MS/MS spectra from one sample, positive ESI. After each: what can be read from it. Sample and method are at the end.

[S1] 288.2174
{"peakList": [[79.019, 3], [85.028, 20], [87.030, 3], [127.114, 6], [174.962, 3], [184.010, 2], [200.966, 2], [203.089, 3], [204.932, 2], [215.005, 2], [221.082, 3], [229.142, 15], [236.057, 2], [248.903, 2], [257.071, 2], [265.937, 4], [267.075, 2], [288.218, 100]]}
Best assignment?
Composition C15H30NO4+; not identified further. Elutes at 3.6 min.

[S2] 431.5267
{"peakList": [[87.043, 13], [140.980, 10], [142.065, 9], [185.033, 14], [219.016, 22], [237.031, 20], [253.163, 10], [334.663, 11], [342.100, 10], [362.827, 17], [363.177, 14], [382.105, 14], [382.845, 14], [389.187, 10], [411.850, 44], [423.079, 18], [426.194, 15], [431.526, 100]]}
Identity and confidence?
Low-mass fragments fit 142.065 C10H8N+, 87.043 C4H7O2+. No formula scored well. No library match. Elutes at 3.1 min.

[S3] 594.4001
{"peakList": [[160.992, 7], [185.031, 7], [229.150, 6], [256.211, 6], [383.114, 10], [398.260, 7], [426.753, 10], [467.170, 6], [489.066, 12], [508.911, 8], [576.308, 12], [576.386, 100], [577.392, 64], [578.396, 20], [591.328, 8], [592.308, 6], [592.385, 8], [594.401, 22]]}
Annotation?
Tentative composition C33H56NO8+. Elutes at 3.0 min.

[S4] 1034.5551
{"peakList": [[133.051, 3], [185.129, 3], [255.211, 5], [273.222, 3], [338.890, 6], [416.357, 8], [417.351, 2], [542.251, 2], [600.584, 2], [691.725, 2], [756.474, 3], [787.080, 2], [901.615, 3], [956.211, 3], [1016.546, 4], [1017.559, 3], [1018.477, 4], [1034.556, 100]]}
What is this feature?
Composition C50H84NO21+; not identified further. Elutes at 3.5 min.

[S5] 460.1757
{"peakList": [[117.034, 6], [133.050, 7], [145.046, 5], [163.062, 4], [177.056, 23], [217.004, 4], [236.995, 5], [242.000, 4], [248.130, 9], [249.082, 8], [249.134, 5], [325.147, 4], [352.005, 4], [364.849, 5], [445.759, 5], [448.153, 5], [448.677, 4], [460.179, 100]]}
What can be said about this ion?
Tentative composition C27H26NO6+. This scan alone may not settle the call. Elutes at 3.5 min.

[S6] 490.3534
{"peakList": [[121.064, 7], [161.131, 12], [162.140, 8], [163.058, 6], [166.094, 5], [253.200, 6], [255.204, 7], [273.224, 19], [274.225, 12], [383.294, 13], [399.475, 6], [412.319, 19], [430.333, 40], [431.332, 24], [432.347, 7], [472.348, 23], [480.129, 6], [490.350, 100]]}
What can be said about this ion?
Tentative composition C29H48NO5+. Elutes at 3.2 min.

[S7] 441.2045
{"peakList": [[136.922, 4], [145.024, 14, "C4H5N2O4+"], [149.060, 7, "C9H9O2+"], [177.055, 100, "C10H9O3+"], [178.059, 11], [189.032, 4], [212.997, 5], [226.133, 4], [265.154, 62, "C14H21N2O3+"], [266.168, 12], [324.103, 5, "C22H14NO2+"], [342.388, 5], [366.287, 5], [379.229, 5], [399.070, 4], [400.987, 4], [404.197, 4], [441.205, 21, "C24H29N2O6+ (precursor)"]]}
Annotation?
[M+H]+ of C24H28N2O6; probably Diferuloyl putrescine, COc1cc(C=CC(=O)NCCCCNC(=O)C=Cc2ccc(O)c(OC)c2)ccc1O or a near isomer. Class: Cinnamic acids and derivatives. Elutes at 3.4 min.
Structure candidates for C24H28N2O6 [M+H]+, most likely first: Diferuloyl putrescine, COc1cc(C=CC(=O)NCCCCNC(=O)C=Cc2ccc(O)c(OC)c2)ccc1O (0.45) | COc1ccc(C=CC(=O)NCCCCNC(=O)C=Cc2ccc(OC)c(O)c2)cc1O (0.08) | none of these (0.47)

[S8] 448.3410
{"peakList": [[156.049, 4], [161.133, 15, "C12H17+"], [185.129, 5], [273.222, 7, "C19H29O+"], [274.229, 5], [298.147, 4], [343.169, 4], [418.004, 6], [428.320, 11], [429.321, 9], [429.428, 4], [430.286, 12], [430.335, 100, "C27H44NO3+ (loss of H2O)"], [431.298, 7], [431.334, 27], [432.340, 8], [446.327, 8], [448.341, 89, "C27H46NO4+ (precursor)"]]}
What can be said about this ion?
Tentative composition C27H46NO4+. Class: Steroids and steroid derivatives. Elutes at 3.6 min.

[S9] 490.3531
{"peakList": [[145.049, 12, "C6H9O4+"], [147.115, 6], [161.132, 10, "C12H17+"], [163.060, 7, "C6H11O5+"], [187.146, 4], [255.206, 9], [273.220, 13, "C19H29O+"], [274.227, 7], [383.298, 14], [412.320, 19, "C27H42NO2+ (loss of C2H6O3)"], [413.329, 9], [428.045, 4], [430.267, 5], [430.333, 63, "C27H44NO3+ (loss of C2H4O2)"], [431.341, 26], [472.343, 14, "C29H46NO4+ (loss of H2O)"], [473.342, 5], [490.352, 100, "C29H48NO5+ (precursor)"]]}
Identity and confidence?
Ion C29H48NO5+, likely [M+H]+ of C29H47NO5; structure open. Class: Steroids and steroid derivatives. Elutes at 3.2 min.
Structure candidates for C29H47NO5 [M+H]+, most likely first: CC(=O)OC1CC(CO)CNC12OC1CC3C4CCC5CC(O)CCC5(C)C4CCC3(C)C1C2C (in silico) (0.15) | CC(=O)OC1CCC2(C)C(CCC3C2CCC2(C)C3CC3OC4(NCC(CO)CC4O)C(C)C32)C1 (in silico) (0.03) | none of these (0.82)

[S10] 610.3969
{"peakList": [[128.071, 20, "C6H10NO2+"], [145.050, 10, "C6H9O4+"], [255.208, 12], [274.196, 9], [378.680, 11], [406.963, 12], [416.749, 11], [510.025, 9], [530.464, 9], [554.534, 9], [590.372, 12], [592.299, 9], [592.383, 100, "C33H54NO8+ (loss of H2O)"], [593.385, 42], [594.409, 12], [607.969, 9], [608.370, 17], [610.395, 54, "C33H56NO9+ (precursor)"]]}
What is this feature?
Tentative composition C33H56NO9+. Class: Steroids and steroid derivatives. This scan alone may not settle the call. Elutes at 2.8 min.

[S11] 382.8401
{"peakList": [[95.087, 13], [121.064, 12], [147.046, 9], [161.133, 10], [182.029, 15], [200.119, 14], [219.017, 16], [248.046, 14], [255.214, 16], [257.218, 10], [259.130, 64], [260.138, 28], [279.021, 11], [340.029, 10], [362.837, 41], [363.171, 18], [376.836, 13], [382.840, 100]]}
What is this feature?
Low-mass fragments fit 161.133 C12H17+. No formula scored well. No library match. Elutes at 3.2 min.

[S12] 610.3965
{"peakList": [[161.133, 7, "C12H17+"], [173.133, 7, "C13H17+"], [253.049, 5, "C15H9O4+"], [255.207, 11], [256.213, 4], [274.140, 4], [410.253, 5, "C22H36NO6+"], [432.059, 4], [435.268, 4], [448.366, 4, "C24H50NO6+"], [506.115, 4], [527.493, 4], [561.607, 4], [575.373, 8], [592.381, 55, "C33H54NO8+ (loss of H2O)"], [593.388, 25], [600.773, 4], [610.394, 100, "C33H56NO9+ (precursor)"]]}
Which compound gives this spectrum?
Tentative composition C33H56NO9+. Class: Steroids and steroid derivatives. This scan alone may not settle the call. Elutes at 2.9 min.

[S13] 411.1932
{"peakList": [[117.032, 6], [145.027, 17], [147.043, 30, "C9H7O2+"], [149.057, 3], [176.997, 4], [177.021, 4], [177.055, 100, "C10H9O3+"], [178.061, 9], [218.114, 3], [235.143, 29, "C13H19N2O2+"], [236.145, 5], [261.136, 5], [265.153, 35, "C14H21N2O3+"], [266.163, 4], [291.131, 4], [388.891, 4], [409.246, 4], [411.191, 52, "C23H27N2O5+ (precursor)"]]}
Annotation?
[M+H]+ of C23H26N2O5; best candidate, uncertain: COc1cc(C=CC(=O)NCCCCNC(=O)C=Cc2ccc(O)cc2)ccc1O. Class: Cinnamic acids and derivatives. Elutes at 3.4 min.
Structure candidates for C23H26N2O5 [M+H]+, most likely first: COc1cc(C=CC(=O)NCCCCNC(=O)C=Cc2ccc(O)cc2)ccc1O (0.70) | Coumaroyl feruloylputrescine, COc1cc(C=CC(=O)N(CCCCN)C(=O)C=Cc2ccc(O)cc2)ccc1O (0.04) | none of these (0.26)

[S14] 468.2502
{"peakList": [[119.047, 2], [145.029, 9, "C9H5O2+"], [147.044, 8, "C9H7O2+"], [177.054, 27, "C10H9O3+"], [178.058, 4], [204.101, 9, "C12H14NO2+"], [205.107, 2], [221.125, 2], [234.113, 9, "C13H16NO3+"], [274.192, 3, "C16H24N3O+"], [275.181, 3, "C21H23+"], [292.202, 18, "C16H26N3O2+"], [293.208, 3], [304.203, 4, "C17H26N3O2+"], [305.189, 4, "C22H25O+"], [322.213, 14, "C17H28N3O3+"], [323.219, 3], [468.250, 100, "C26H34N3O5+ (precursor)"]]}
What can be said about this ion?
Tentatively COc1cc(C=CC(=O)NCCCCN(CCCN)C(=O)C=Cc2ccc(O)cc2)ccc1O or a related isomer (C26H33N3O5, [M+H]+). Class: Cinnamic acids and derivatives. Elutes at 2.9 min.
Structure candidates for C26H33N3O5 [M+H]+, most likely first: COc1cc(C=CC(=O)NCCCCN(CCCN)C(=O)C=Cc2ccc(O)cc2)ccc1O (0.12) | COc1cc(C=CC(=O)NCCCCNCCCNC(=O)C=Cc2ccc(O)cc2)ccc1O (0.11) | COc1cc(C=CC(=O)N(CCCCN)CCCNC(=O)C=Cc2ccc(O)cc2)ccc1O (0.10) | COc1cc(C=CC(=O)NCCCNCCCCNC(=O)C=Cc2ccc(O)cc2)ccc1O (0.05) | none of these (0.62)

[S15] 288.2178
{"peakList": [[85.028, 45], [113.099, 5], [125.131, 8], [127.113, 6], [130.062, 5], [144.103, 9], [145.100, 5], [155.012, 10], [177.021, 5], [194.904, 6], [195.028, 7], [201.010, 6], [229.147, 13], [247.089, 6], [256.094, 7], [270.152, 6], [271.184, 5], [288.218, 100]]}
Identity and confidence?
Composition C15H30NO4+; not identified further. Elutes at 3.6 min.

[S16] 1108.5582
{"peakList": [[133.049, 3, "C5H9O4+"], [178.123, 2, "C11H16NO+"], [179.106, 2, "C11H15O2+"], [255.212, 5, "C19H27+"], [383.310, 2], [412.327, 3], [1001.500, 3, "C49H77O21+"], [1030.530, 4, "C50H80NO21+ (loss of C2H6O3)"], [1031.539, 5, "C51H83O21+ (loss of CH3NO3)"], [1032.524, 4, "C46H82NO24+ (loss of C6H4)"], [1048.415, 3], [1048.532, 28, "C50H82NO22+ (loss of C2H4O2)"], [1049.530, 12], [1050.531, 4], [1090.486, 2], [1090.532, 2], [1091.566, 3], [1108.558, 100, "C52H86NO24+ (precursor)"]]}
Identity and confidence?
Tentative composition C52H86NO24+. This scan alone may not settle the call. Elutes at 3.2 min.

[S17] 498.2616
{"peakList": [[131.025, 3], [145.027, 10], [177.055, 19, "C10H9O3+"], [178.057, 6], [234.113, 11, "C13H16NO3+"], [305.183, 11], [314.275, 3], [320.723, 3], [322.212, 21, "C17H28N3O3+"], [348.190, 4, "C18H26N3O4+"], [361.696, 3], [393.018, 4], [424.169, 4], [451.199, 3], [461.554, 5], [466.202, 4], [496.233, 3], [498.261, 100, "C27H36N3O6+ (precursor)"]]}
Which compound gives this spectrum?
[M+H]+ of C27H35N3O6; probably Di-feruloyl-spermidine, COc1cc(C=CC(=O)NCCCCNCCCNC(=O)C=Cc2ccc(O)c(OC)c2)ccc1O or a near isomer. Elutes at 2.9 min.
Structure candidates for C27H35N3O6 [M+H]+, most likely first: Di-feruloyl-spermidine, COc1cc(C=CC(=O)NCCCCNCCCNC(=O)C=Cc2ccc(O)c(OC)c2)ccc1O (0.45) | COc1cc(C=CC(=O)N(CCCCNCCCN)C(=O)C=Cc2ccc(O)c(OC)c2)ccc1O (0.07) | COc1cc(C=CC(=O)NCCCCN(CCCN)C(=O)C=Cc2ccc(O)c(OC)c2)ccc1O (0.07) | COc1cc(C=CC(=O)NCCCN(CCCCN)C(=O)C=Cc2ccc(O)c(OC)c2)ccc1O (0.04) | none of these (0.37)

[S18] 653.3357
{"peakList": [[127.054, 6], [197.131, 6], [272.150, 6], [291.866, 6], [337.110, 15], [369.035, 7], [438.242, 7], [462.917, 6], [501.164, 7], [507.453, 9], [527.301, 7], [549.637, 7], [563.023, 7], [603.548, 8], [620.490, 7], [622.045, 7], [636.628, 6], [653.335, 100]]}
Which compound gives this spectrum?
Tentative composition C28H54NaO15+. Another ion of the same compound would help confirm this. Elutes at 2.8 min.

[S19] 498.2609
{"peakList": [[128.096, 10], [145.030, 25], [155.121, 10], [177.035, 9], [177.056, 100], [234.111, 27], [237.138, 10, "C16H17N2+"], [251.140, 12, "C13H19N2O3+"], [252.151, 10, "C16H18N3+"], [257.039, 9], [322.217, 44, "C22H28NO+"], [331.223, 10], [337.197, 9, "C26H25+"], [345.156, 9], [472.541, 12], [495.209, 10], [496.274, 10], [498.265, 76, "C27H36N3O6+ (precursor)"]]}
Identity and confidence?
[M+H]+ of C27H35N3O6; probably Di-feruloyl-spermidine, COc1cc(C=CC(=O)NCCCCNCCCNC(=O)C=Cc2ccc(O)c(OC)c2)ccc1O or a near isomer. Class: Cinnamic acids and derivatives. Elutes at 2.9 min.
Structure candidates for C27H35N3O6 [M+H]+, most likely first: Di-feruloyl-spermidine, COc1cc(C=CC(=O)NCCCCNCCCNC(=O)C=Cc2ccc(O)c(OC)c2)ccc1O (0.45) | COc1cc(C=CC(=O)NCCCCN(CCCN)C(=O)C=Cc2ccc(O)c(OC)c2)ccc1O (0.11) | COc1cc(C=CC(=O)NCCCN(CCCCN)C(=O)C=Cc2ccc(O)c(OC)c2)ccc1O (0.07) | COc1cc(C=CC(=O)N(CCCCNCCCN)C(=O)C=Cc2ccc(O)c(OC)c2)ccc1O (0.05) | none of these (0.32)

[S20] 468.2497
{"peakList": [[91.055, 4, "C7H7+"], [145.029, 10, "C9H5O2+"], [147.043, 15], [149.058, 4], [155.115, 4], [177.054, 49, "C10H9O3+"], [178.058, 4], [203.122, 4], [204.103, 21, "C12H14NO2+"], [234.114, 5, "C13H16NO3+"], [274.195, 3], [275.169, 4], [292.200, 24], [293.207, 6], [305.191, 5, "C22H25O+"], [322.210, 12], [323.216, 4], [468.249, 100, "C26H34N3O5+ (precursor)"]]}
Identity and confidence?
Tentatively COc1cc(C=CC(=O)NCCCCN(CCCN)C(=O)C=Cc2ccc(O)cc2)ccc1O or a related isomer (C26H33N3O5, [M+H]+). Class: Cinnamic acids and derivatives. Elutes at 2.8 min.
Structure candidates for C26H33N3O5 [M+H]+, most likely first: COc1cc(C=CC(=O)NCCCCN(CCCN)C(=O)C=Cc2ccc(O)cc2)ccc1O (0.11) | COc1cc(C=CC(=O)NCCCCNCCCNC(=O)C=Cc2ccc(O)cc2)ccc1O (0.11) | COc1cc(C=CC(=O)N(CCCCN)CCCNC(=O)C=Cc2ccc(O)cc2)ccc1O (0.10) | COc1cc(C=CC(=O)NCCCNCCCCNC(=O)C=Cc2ccc(O)cc2)ccc1O (0.05) | none of these (0.63)

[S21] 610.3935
{"peakList": [[128.070, 14, "C6H10NO2+"], [165.092, 4, "C10H13O2+"], [173.092, 4], [255.209, 7], [323.054, 7], [399.810, 5], [430.335, 4, "C27H44NO3+"], [590.359, 9], [592.245, 5], [592.386, 100, "C33H54NO8+ (loss of H2O)"], [593.388, 47], [594.401, 12], [600.802, 5], [601.298, 4], [601.777, 5], [601.800, 5], [608.393, 7], [610.397, 7]]}
Identity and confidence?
Tentative composition C33H56NO9+. This scan alone may not settle the call. Elutes at 2.9 min.

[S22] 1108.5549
{"peakList": [[140.105, 2], [145.049, 5, "C6H9O4+"], [145.099, 2], [182.117, 4, "C10H16NO2+"], [196.136, 2], [255.212, 3, "C19H27+"], [399.255, 2, "C25H35O4+"], [1030.510, 4, "C46H80NO24+ (loss of C6H6)"], [1031.493, 2], [1031.536, 2, "C51H83O21+ (loss of CH3NO3)"], [1048.531, 29, "C50H82NO22+ (loss of C2H4O2)"], [1049.441, 2], [1049.535, 14], [1050.536, 9], [1051.550, 2], [1090.538, 8, "C52H84NO23+ (loss of H2O)"], [1091.547, 2], [1108.555, 100, "C52H86NO24+ (precursor)"]]}
Identity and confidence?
Tentative composition C52H86NO24+. This scan alone may not settle the call. Elutes at 3.2 min.

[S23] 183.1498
{"peakList": [[85.065, 4], [87.995, 3], [97.968, 5], [101.044, 4], [106.022, 4], [113.956, 4], [141.956, 4], [156.139, 100, "C9H18NO+ (loss of HCN)"], [157.149, 7], [159.052, 4], [159.969, 13], [179.957, 3], [183.148, 46, "C10H19N2O+ (precursor)"]]}
Best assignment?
Ion C10H19N2O+, likely [M+H]+ of C10H18N2O; structure open. Elutes at 3.1 min.

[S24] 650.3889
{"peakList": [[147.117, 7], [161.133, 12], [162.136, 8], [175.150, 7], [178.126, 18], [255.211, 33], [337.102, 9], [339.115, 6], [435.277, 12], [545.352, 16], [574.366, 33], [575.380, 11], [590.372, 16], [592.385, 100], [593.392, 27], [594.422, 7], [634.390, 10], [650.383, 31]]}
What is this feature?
Low-mass fragments fit 161.133 C12H17+, 147.117 C11H15+. No formula scored well. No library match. Elutes at 3.2 min.

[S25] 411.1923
{"peakList": [[117.031, 3], [119.050, 4], [145.028, 26, "C9H5O2+"], [147.043, 38, "C9H7O2+ coumaroyl acylium"], [148.045, 4], [149.057, 6, "C4H9N2O4+"], [177.055, 100, "C10H9O3+ feruloyl acylium"], [178.058, 15], [235.143, 32, "C13H19N2O2+ (*NCCCCNC(=O)C=Cc1ccc(O)cc1)"], [236.147, 5], [261.121, 4, "C14H17N2O3+"], [265.156, 31, "C14H21N2O3+"], [266.159, 8], [291.135, 5, "C15H19N2O4+ (*C(=O)NCCCCNC(=O)C=Cc1ccc(O)c(OC)c1)"], [411.190, 45, "C23H27N2O5+ (precursor)"]]}
Which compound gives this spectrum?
Likely COc1cc(C=CC(=O)NCCCCNC(=O)C=Cc2ccc(O)cc2)ccc1O (C23H26N2O5, [M+H]+). Class: Cinnamic acids and derivatives. Elutes at 3.4 min.
Structure candidates for C23H26N2O5 [M+H]+, most likely first: COc1cc(C=CC(=O)NCCCCNC(=O)C=Cc2ccc(O)cc2)ccc1O (0.71) | Coumaroyl feruloylputrescine, COc1cc(C=CC(=O)N(CCCCN)C(=O)C=Cc2ccc(O)cc2)ccc1O (0.04) | none of these (0.25)

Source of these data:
Species: Homo sapiens
MS platform: impact
Sample metadata: clinical group: healthy; material: feces; extract: ethanol-water (9:1); time: day 18; method: C18 reverse phase, ESI positive, Maxis Impact HD
Title: Malawi Legume Study
MassIVE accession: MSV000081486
